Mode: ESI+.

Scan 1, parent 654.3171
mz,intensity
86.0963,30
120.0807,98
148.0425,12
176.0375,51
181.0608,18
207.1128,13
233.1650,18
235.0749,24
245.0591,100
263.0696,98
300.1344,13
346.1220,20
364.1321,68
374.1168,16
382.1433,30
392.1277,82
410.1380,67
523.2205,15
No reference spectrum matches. Ranked ion formulas (unconfirmed): C38H44N3O7+ 0.16. Small ions: 120.0807 C8H10N+, 86.0963 C5H12N+. Eluted at 350 s.

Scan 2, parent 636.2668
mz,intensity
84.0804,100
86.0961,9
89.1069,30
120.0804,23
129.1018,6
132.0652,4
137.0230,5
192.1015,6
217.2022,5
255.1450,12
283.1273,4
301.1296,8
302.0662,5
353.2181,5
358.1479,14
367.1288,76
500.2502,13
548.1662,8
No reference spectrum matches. No formula scored well. Small ions: 120.0804 C8H10N+, 89.1069 C4H13N2+, 86.0961 C5H12N+, 84.0804 C5H10N+. Eluted at 350 s.

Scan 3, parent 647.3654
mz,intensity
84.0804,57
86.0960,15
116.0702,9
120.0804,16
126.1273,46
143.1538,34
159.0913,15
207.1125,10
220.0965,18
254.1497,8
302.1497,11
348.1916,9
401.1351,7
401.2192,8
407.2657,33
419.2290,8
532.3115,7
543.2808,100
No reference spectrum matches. No formula scored well. Small ions: 159.0913 C10H11N2+, 143.1538 C8H19N2+, 126.1273 C8H16N+, 120.0804 C8H10N+, 116.0702 C5H10NO2+, 86.0960 C5H12N+, 84.0804 C5H10N+. Eluted at 351 s.

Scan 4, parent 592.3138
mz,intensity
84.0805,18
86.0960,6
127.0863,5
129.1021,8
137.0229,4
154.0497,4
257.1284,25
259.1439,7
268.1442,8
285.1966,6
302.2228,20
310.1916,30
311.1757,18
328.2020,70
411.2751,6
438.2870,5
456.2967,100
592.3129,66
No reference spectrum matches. Ranked ion formulas (unconfirmed): C32H42N5O6+ 0.14. Small ions: 129.1021 C6H13N2O+, 86.0960 C5H12N+, 84.0805 C5H10N+. Eluted at 351 s.

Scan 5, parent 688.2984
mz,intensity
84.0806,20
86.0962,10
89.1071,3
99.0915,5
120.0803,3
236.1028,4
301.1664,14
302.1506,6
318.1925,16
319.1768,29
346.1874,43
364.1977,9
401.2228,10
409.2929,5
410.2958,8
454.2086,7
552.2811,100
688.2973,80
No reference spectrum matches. No formula scored well. Small ions: 86.0962 C5H12N+, 84.0806 C5H10N+. Eluted at 351 s.

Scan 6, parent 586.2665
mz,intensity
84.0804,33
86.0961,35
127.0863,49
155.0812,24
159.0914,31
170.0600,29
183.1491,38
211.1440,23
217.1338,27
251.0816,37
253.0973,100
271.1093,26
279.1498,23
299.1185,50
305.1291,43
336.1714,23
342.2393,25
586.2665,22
Likely formula C32H35N5O6 ([M+H]+, ion C32H36N5O6+). This scan alone may not settle the call. Eluted at 352 s.
Fragment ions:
- m/z 84.0804 C5H10N+
- m/z 86.0961 C5H12N+
- m/z 127.0863 C6H11N2O+
- m/z 155.0812 C7H11N2O2+
- m/z 159.0914 C10H11N2+
- m/z 170.0600 C11H8NO+
- m/z 183.1491 C10H19N2O+
- m/z 211.1440 C11H19N2O2+
- m/z 217.1338 C13H17N2O+
- m/z 251.0816 C15H11N2O2+
- m/z 253.0973 C15H13N2O2+
- m/z 279.1498 C18H19N2O+
- m/z 299.1185 C20H15N2O+
- m/z 305.1291 C19H17N2O2+
- m/z 336.1714 C20H22N3O2+
- m/z 586.2665 C32H36N5O6+ (precursor)

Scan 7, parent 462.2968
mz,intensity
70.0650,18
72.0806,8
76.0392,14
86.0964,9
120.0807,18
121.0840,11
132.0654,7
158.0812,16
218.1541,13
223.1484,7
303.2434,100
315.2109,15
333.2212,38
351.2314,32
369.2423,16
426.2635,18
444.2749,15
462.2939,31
Best ion formula, uncertain: C25H40N3O5+. Eluted at 352 s.
Fragment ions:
- m/z 70.0650 C4H8N+
- m/z 72.0806 C4H10N+
- m/z 76.0392 C2H6NO2+
- m/z 86.0964 C5H12N+
- m/z 120.0807 C8H10N+
- m/z 132.0654 C5H10NO3+
- m/z 158.0812 C7H12NO3+
- m/z 218.1541 C14H20NO+
- m/z 223.1484 C17H19+
- m/z 303.2434 C19H31N2O+
- m/z 315.2109 C24H27+
- m/z 333.2212 C24H29O+
- m/z 351.2314 C24H31O2+
- m/z 369.2423 C24H33O3+ (loss of CH7N3O2)
- m/z 462.2939 C25H40N3O5+ (precursor)

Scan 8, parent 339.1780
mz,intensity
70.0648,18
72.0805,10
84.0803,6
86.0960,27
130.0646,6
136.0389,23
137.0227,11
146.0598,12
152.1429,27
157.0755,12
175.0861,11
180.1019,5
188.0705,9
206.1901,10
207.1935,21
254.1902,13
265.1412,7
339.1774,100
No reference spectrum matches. Ranked ion formulas (unconfirmed): C14H23N6O4+ 0.10. Small ions: 157.0755 C10H9N2+, 152.1429 C10H18N+, 130.0646 C9H8N+, 86.0960 C5H12N+, 84.0803 C5H10N+, 72.0805 C4H10N+, 70.0648 C4H8N+. Eluted at 352 s.

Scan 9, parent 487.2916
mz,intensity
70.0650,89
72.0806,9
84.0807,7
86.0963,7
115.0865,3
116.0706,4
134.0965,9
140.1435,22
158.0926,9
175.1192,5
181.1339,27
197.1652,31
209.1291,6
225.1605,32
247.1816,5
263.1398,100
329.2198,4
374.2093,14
Best ion formula, uncertain: C26H39N4O5+. Eluted at 352 s.
Fragment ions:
- m/z 70.0650 C4H8N+
- m/z 72.0806 C4H10N+
- m/z 84.0807 C5H10N+
- m/z 86.0963 C5H12N+
- m/z 134.0965 C9H12N+
- m/z 140.1435 C9H18N+
- m/z 158.0926 C6H12N3O2+
- m/z 175.1192 C6H15N4O2+
- m/z 181.1339 C10H17N2O+
- m/z 197.1652 C11H21N2O+
- m/z 209.1291 C11H17N2O2+
- m/z 225.1605 C12H21N2O2+
- m/z 247.1816 C15H23N2O+
- m/z 263.1398 C14H19N2O3+

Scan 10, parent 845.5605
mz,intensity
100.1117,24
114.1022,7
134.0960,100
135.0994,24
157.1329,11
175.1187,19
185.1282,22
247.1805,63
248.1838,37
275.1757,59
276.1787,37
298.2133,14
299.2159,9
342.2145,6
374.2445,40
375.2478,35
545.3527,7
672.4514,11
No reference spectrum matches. No formula scored well. Small ions: 134.0960 C9H12N+, 114.1022 C5H12N3+, 100.1117 C6H14N+. Eluted at 353 s.

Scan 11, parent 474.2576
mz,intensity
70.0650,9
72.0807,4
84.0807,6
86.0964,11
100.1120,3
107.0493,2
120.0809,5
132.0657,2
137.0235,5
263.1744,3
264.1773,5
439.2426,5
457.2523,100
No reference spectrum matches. No formula scored well. Small ions: 86.0964 C5H12N+, 84.0807 C5H10N+, 70.0650 C4H8N+. Eluted at 353 s.

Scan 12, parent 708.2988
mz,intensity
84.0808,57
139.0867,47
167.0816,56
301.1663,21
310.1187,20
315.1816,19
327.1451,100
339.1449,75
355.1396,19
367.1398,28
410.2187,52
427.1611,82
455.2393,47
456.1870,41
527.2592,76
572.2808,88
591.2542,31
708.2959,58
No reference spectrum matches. Ranked ion formulas (unconfirmed): C33H46N3O14+ 0.73. The first would be C33H45N3O14 as [M+H]+. Under C33H46N3O14+: fragments: 591.2542 C29H39N2O11+, 572.2808 C26H42N3O11+, 527.2592 C25H39N2O10+, 456.1870 C21H30NO10+, 455.2393 C22H35N2O8+, 427.1611 C20H27O10+, 410.2187 C21H32NO7+, 367.1398 C18H23O8+, 355.1396 C17H23O8+, 339.1449 C17H23O7+, 327.1451 C16H23O7+, 315.1816 C16H27O6+, 310.1187 C17H16N3O3+, 167.0816 C8H11N2O2+, 139.0867 C7H11N2O+, 84.0808 C5H10N+. Eluted at 353 s.

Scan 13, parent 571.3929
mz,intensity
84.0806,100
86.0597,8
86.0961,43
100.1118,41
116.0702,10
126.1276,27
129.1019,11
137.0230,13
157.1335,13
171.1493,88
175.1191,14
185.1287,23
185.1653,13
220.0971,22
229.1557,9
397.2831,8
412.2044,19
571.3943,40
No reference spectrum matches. No formula scored well. Small ions: 171.1493 C9H19N2O+, 157.1335 C8H17N2O+, 126.1276 C8H16N+, 116.0702 C5H10NO2+, 100.1118 C6H14N+, 86.0961 C5H12N+, 86.0597 C4H8NO+, 84.0806 C5H10N+. Eluted at 353 s.

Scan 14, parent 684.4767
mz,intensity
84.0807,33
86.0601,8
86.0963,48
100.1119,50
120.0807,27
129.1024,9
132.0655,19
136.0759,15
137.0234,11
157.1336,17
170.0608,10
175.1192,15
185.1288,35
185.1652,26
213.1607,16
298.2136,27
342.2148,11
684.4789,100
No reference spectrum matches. No formula scored well. Small ions: 157.1336 C8H17N2O+, 136.0759 C8H10NO+, 132.0655 C5H10NO3+, 129.1024 C6H13N2O+, 120.0807 C8H10N+, 100.1119 C6H14N+, 86.0963 C5H12N+, 86.0601 C4H8NO+, 84.0807 C5H10N+. Eluted at 354 s.

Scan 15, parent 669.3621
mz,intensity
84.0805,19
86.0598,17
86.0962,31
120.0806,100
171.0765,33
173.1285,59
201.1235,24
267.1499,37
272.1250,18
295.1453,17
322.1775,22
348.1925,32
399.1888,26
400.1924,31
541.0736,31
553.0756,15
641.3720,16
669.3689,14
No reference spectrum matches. No formula scored well. Small ions: 173.1285 C8H17N2O2+, 171.0765 C7H11N2O3+, 120.0806 C8H10N+, 86.0962 C5H12N+, 86.0598 C4H8NO+, 84.0805 C5H10N+. Eluted at 354 s.

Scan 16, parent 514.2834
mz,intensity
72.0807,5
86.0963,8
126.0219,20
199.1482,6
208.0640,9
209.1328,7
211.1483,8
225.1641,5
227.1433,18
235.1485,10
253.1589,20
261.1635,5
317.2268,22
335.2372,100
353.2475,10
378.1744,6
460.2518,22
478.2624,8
Tentatively 7-oxo-taurodeoxycholate, CC(CCC(=O)NCCS(=O)(=O)O)C1CCC2C3C(=O)CC4CC(O)CCC4(C)C3CC(O)C12C (C26H43NO7S, [M+H]+). Eluted at 355 s.
Fragment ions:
- m/z 72.0807 C4H10N+
- m/z 86.0963 C5H12N+
- m/z 126.0219 C2H8NO3S+
- m/z 199.1482 C15H19+
- m/z 208.0640 C7H14NO4S+
- m/z 209.1328 C16H17+
- m/z 211.1483 C16H19+
- m/z 225.1641 C17H21+
- m/z 227.1433 C16H19O+
- m/z 235.1485 C18H19+
- m/z 253.1589 C18H21O+
- m/z 261.1635 C20H21+
- m/z 317.2268 C24H29+
- m/z 335.2372 C24H31O+
- m/z 353.2475 C24H33O2+
- m/z 460.2518 C26H38NO4S+ (loss of 3 H2O)
- m/z 478.2624 C26H40NO5S+ (loss of 2 H2O)
Chance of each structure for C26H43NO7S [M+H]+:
- 7-oxo-taurodeoxycholate, CC(CCC(=O)NCCS(=O)(=O)O)C1CCC2C3C(=O)CC4CC(O)CCC4(C)C3CC(O)C12C 53%
- not listed 47%

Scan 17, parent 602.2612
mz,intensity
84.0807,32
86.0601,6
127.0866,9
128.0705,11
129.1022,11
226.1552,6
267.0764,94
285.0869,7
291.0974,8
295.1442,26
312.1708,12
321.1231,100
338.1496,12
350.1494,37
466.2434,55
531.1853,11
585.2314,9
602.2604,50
Likely formula C32H35N5O7 ([M+H]+, ion C32H36N5O7+). Eluted at 355 s.
Fragment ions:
- m/z 84.0807 C5H10N+
- m/z 86.0601 C4H8NO+
- m/z 127.0866 C6H11N2O+
- m/z 128.0705 C6H10NO2+
- m/z 129.1022 C6H13N2O+
- m/z 226.1552 C11H20N3O2+
- m/z 267.0764 C15H11N2O3+
- m/z 285.0869 C15H13N2O4+
- m/z 291.0974 C14H15N2O5+
- m/z 295.1442 C18H19N2O2+
- m/z 312.1708 C18H22N3O2+
- m/z 321.1231 C19H17N2O3+
- m/z 338.1496 C19H20N3O3+
- m/z 350.1494 C20H20N3O3+
- m/z 466.2434 C25H32N5O4+
- m/z 602.2604 C32H36N5O7+ (precursor)

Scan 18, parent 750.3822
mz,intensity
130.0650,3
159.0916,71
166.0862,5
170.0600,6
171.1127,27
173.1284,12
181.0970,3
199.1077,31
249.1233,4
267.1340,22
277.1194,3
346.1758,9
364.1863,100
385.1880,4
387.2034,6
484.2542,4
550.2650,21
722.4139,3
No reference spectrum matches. No formula scored well. Small ions: 173.1284 C8H17N2O2+, 171.1127 C8H15N2O2+, 159.0916 C10H11N2+. Eluted at 356 s.

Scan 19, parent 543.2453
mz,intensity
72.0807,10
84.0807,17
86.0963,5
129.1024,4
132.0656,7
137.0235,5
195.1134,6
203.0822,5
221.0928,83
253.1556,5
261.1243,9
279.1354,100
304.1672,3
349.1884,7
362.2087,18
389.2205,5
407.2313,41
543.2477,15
Likely formula C27H34N4O8 ([M+H]+, ion C27H35N4O8+). Eluted at 356 s.

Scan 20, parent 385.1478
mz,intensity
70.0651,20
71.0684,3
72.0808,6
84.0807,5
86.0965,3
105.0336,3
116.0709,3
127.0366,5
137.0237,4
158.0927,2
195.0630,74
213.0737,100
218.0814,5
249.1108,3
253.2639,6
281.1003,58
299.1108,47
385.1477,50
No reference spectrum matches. No formula scored well. Small ions: 72.0808 C4H10N+, 70.0651 C4H8N+. Eluted at 356 s.

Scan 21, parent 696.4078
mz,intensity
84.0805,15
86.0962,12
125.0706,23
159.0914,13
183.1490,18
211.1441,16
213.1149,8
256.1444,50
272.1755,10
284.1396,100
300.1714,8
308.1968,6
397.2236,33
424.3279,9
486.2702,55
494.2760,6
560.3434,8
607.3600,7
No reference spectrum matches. Ranked ion formulas (unconfirmed): C35H58N3O11+ 0.19. Small ions: 159.0914 C10H11N2+, 86.0962 C5H12N+, 84.0805 C5H10N+. Eluted at 356 s.

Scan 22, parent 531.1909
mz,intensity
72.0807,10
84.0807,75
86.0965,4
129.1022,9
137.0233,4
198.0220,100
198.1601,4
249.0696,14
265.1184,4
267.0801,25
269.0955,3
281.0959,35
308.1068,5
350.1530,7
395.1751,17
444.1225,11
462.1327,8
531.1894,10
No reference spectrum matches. Ranked ion formulas (unconfirmed): C25H31N4O7S+ 0.12. Small ions: 129.1022 C6H13N2O+, 84.0807 C5H10N+, 72.0807 C4H10N+. Eluted at 357 s.

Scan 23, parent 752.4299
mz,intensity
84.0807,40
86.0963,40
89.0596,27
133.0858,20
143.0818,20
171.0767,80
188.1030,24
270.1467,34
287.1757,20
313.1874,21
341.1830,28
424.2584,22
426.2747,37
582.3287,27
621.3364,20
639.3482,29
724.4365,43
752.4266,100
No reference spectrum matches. No formula scored well. Mass differences fit CO to 724.4365. Small ions: 171.0767 C7H11N2O3+, 143.0818 C6H11N2O2+, 133.0858 C6H13O3+, 89.0596 C4H9O2+, 86.0963 C5H12N+, 84.0807 C5H10N+. Eluted at 357 s.

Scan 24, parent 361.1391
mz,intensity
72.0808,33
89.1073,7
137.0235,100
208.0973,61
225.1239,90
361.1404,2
Best ion formula, uncertain: C18H21N2O6+. This scan alone may not settle the call. Eluted at 357 s.
Fragment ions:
- m/z 72.0808 C4H10N+
- m/z 89.1073 C4H13N2+
- m/z 137.0235 C7H5O3+
- m/z 208.0973 C11H14NO3+
- m/z 225.1239 C11H17N2O3+
- m/z 361.1404 C18H21N2O6+ (precursor)

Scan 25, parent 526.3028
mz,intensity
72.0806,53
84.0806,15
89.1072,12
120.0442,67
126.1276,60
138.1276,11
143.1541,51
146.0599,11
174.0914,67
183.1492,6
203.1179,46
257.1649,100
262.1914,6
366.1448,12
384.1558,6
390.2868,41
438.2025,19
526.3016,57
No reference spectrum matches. Ranked ion formulas (unconfirmed): C28H40N5O5+ 0.26. Small ions: 143.1541 C8H19N2+, 138.1276 C9H16N+, 126.1276 C8H16N+, 89.1072 C4H13N2+, 84.0806 C5H10N+, 72.0806 C4H10N+. Eluted at 358 s.

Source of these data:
Species: Burkholderia
Instrument: Orbitrap ID-X
Medium: 2S4G
Method: Orbitrap ID-X LC-MS/MS
Extract: butanol
Project: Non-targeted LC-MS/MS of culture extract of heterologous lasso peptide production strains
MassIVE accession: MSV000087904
